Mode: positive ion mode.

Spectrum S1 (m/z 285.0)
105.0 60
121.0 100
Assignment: Likely inorganic or metal-containing ion. A better scan would help confirm this. (p = 0.78). Elutes at 17.8 min. Energy setting: 20.

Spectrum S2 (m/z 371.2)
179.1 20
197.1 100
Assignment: Ion formula C12H28N8NaO4+; adduct and structure open. Class: Carboxylic acids and derivatives. (p = 0.97). Elutes at 17.0 min. Energy setting: 20.
Candidates for C6H14N4O2 [2M+Na]+, with the chance of each: Arginine, NC(N)=NCCCC(N)C(=O)O: 27%; not listed: 73%

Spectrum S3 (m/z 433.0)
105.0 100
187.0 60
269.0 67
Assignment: Reads as salt cluster ion (C10H15O10Na6+). (p = 0.87). Elutes at 17.4 min. Energy setting: 20.

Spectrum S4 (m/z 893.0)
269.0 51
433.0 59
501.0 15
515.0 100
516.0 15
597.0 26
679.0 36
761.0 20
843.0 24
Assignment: Reads as salt cluster ion (C20H32O23Na11+). A better scan would help confirm this. (p = 0.68). Elutes at 17.6 min. Energy setting: 20.

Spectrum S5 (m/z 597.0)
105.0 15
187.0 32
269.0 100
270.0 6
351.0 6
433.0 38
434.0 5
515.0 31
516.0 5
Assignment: Reads as salt cluster ion (C14H21O14Na8+). A better scan would help confirm this. (p = 0.92). Elutes at 17.7 min. Energy setting: 20.

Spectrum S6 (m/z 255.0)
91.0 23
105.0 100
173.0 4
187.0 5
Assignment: Reads as salt cluster ion (C5H7O6Na4+). (p = 0.97). Elutes at 17.3 min. Energy setting: 20.

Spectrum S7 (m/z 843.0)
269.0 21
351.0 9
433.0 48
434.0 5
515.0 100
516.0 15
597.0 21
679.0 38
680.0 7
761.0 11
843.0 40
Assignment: Reads as salt cluster ion (C20H30O20Na11+). (p = 0.88). Elutes at 17.5 min. Energy setting: 20.

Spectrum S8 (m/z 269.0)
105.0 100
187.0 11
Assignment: Reads as salt cluster ion (C6H9O6Na4+). (p = 0.97). Elutes at 17.7 min. Energy setting: 20.

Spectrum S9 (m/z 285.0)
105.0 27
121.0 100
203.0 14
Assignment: Likely inorganic or metal-containing ion. (p = 0.80). Elutes at 17.9 min. Energy setting: 20.

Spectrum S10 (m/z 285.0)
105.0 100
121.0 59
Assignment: Likely inorganic or metal-containing ion. A better scan would help confirm this. (p = 0.78). Elutes at 17.8 min. Energy setting: 20.

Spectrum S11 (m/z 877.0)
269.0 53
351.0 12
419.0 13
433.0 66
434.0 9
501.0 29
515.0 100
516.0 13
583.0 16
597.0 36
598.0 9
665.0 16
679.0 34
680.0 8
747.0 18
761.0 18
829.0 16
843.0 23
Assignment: Likely multiply charged ion. Another ion of the same compound would help confirm this. (p = 0.90). Elutes at 17.5 min. Energy setting: 20.

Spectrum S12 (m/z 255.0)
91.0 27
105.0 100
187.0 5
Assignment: Reads as salt cluster ion (C5H7O6Na4+). (p = 0.97). Elutes at 17.7 min. Energy setting: 20.

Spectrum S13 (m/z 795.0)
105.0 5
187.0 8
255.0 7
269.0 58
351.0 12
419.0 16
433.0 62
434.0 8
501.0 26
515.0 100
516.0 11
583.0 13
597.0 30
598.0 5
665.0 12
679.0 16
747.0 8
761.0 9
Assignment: Likely multiply charged ion. Another ion of the same compound would help confirm this. (p = 0.90). Elutes at 17.5 min. Energy setting: 20.

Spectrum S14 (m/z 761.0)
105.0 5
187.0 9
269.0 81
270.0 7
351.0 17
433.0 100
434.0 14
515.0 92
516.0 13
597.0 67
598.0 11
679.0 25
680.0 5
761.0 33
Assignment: Reads as salt cluster ion (C18H27O18Na10+). (p = 0.67). Elutes at 17.7 min. Energy setting: 20.

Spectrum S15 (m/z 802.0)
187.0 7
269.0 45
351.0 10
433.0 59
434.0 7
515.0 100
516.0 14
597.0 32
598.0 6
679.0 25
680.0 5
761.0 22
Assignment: Likely multiply charged ion. Another ion of the same compound would help confirm this. (p = 0.90). Elutes at 17.6 min. Energy setting: 20.

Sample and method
Organism or sample type: Homo sapiens
Acquired on: Bruker Impact II QqTOF
Study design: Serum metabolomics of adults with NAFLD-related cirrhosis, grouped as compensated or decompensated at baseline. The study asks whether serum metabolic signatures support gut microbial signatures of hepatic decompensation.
Material: serum
Clinical group: compensated NAFLD-related cirrhosis
Method: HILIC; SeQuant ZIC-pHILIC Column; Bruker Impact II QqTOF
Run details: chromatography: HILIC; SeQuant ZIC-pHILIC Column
Study: Cirrhosis-related metabolomics study
